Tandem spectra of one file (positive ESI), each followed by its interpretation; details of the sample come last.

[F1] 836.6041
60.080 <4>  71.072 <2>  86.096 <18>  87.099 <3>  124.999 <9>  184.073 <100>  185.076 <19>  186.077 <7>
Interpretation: Likely the lipid PC 40:6 (C48H84NO8P, [M+H]+). What was isolated is the M+2 isotope of that ion. Observed at 14.9 min.

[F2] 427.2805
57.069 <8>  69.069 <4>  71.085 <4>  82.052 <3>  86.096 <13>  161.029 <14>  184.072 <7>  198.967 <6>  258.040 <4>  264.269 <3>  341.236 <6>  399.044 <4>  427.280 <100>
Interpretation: Small ions: 86.096 C5H12N+, 71.085 C5H11+, 69.069 C5H9+, 57.069 C4H9+. No confident formula. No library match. Observed at 14.9 min.

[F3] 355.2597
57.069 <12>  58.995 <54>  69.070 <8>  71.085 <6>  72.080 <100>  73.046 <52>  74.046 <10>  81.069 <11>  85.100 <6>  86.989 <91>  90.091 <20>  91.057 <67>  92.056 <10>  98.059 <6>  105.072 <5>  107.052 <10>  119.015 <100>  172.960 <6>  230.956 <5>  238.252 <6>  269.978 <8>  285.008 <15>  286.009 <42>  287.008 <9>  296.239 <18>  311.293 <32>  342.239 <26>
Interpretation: Ion formula C22H36NaO2+; adduct and structure open. Another ion of the same compound would help confirm this. Much of the strong signal is not assigned to this ion. Observed at 14.9 min.

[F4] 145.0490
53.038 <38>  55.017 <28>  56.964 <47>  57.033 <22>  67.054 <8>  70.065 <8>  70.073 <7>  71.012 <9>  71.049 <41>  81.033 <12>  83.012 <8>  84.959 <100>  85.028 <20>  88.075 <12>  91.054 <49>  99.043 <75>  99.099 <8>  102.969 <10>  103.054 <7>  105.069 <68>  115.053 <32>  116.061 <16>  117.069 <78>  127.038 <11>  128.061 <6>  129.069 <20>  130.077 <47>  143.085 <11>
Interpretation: Ion formula C6H9O4+; adduct and structure open. Much of the strong signal is not assigned to this ion. Observed at 14.9 min.

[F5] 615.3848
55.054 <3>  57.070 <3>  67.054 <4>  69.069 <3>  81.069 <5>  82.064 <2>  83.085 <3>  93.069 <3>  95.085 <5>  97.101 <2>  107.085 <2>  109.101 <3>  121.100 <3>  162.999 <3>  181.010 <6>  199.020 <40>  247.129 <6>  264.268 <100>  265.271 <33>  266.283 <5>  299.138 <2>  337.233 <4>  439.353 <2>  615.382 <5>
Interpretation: Best ion formula, uncertain: C34H56NaO8+. Another ion of the same compound would help confirm this. Much of the strong signal is not assigned to this ion. Observed at 14.9 min.

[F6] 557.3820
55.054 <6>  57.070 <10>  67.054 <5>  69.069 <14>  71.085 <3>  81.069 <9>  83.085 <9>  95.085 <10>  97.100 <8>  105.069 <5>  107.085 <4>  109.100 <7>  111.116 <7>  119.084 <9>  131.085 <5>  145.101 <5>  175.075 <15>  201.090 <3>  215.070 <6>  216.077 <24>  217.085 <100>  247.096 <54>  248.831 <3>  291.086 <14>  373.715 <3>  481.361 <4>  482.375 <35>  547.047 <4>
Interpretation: C34H53O6+; most likely C34H52O6 as [M+H]+. No structure assigned. Observed at 14.9 min.
Fragment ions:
- 247.096: C14H15O4+
- 217.085: C13H13O3+
- 216.077: C13H12O3+•
- 175.075: C11H11O2+
- 145.101: C11H13+
- 131.085: C10H11+
- 119.084: C9H11+
- 111.116: C8H15+
- 109.100: C8H13+
- 107.085: C8H11+
- 105.069: C8H9+
- 97.100: C7H13+
- 95.085: C7H11+
- 83.085: C6H11+
- 81.069: C6H9+
- 69.069: C5H9+
- 67.054: C5H7+
- 57.070: C4H9+
- 55.054: C4H7+

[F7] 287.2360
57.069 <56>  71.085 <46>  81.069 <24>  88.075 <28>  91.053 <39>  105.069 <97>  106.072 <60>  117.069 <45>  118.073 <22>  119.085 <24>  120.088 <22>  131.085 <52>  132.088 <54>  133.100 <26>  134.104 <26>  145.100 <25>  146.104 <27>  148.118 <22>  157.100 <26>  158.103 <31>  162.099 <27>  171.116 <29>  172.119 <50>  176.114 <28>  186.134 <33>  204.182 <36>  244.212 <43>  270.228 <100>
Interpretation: Ion formula C20H31O+; adduct and structure open. Much of the strong signal is not assigned to this ion. Observed at 14.9 min.

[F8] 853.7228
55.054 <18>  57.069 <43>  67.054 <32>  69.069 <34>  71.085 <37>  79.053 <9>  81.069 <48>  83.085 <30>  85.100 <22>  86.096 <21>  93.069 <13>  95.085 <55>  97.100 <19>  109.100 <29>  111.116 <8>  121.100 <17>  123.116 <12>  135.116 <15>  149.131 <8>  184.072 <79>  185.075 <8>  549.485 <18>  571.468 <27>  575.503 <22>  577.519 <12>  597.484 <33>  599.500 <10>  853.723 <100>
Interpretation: Small ions: 149.131 C11H17+, 135.116 C10H15+, 123.116 C9H15+, 121.100 C9H13+, 111.116 C8H15+, 109.100 C8H13+, 97.100 C7H13+, 95.085 C7H11+, 93.069 C7H9+, 86.096 C5H12N+, 85.100 C6H13+, 83.085 C6H11+, 81.069 C6H9+, 79.053 C6H7+, 71.085 C5H11+, 69.069 C5H9+, 67.054 C5H7+, 57.069 C4H9+, 55.054 C4H7+. No confident formula. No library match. Observed at 14.9 min.

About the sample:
Organism: Homo sapiens
MS platform: Orbitrap Fusion Lumos
Extract: cold ethanol protein precipitation
Method: C18 HSS T3, positive mode
Material: plasma (NIST SRM 1950)
Project: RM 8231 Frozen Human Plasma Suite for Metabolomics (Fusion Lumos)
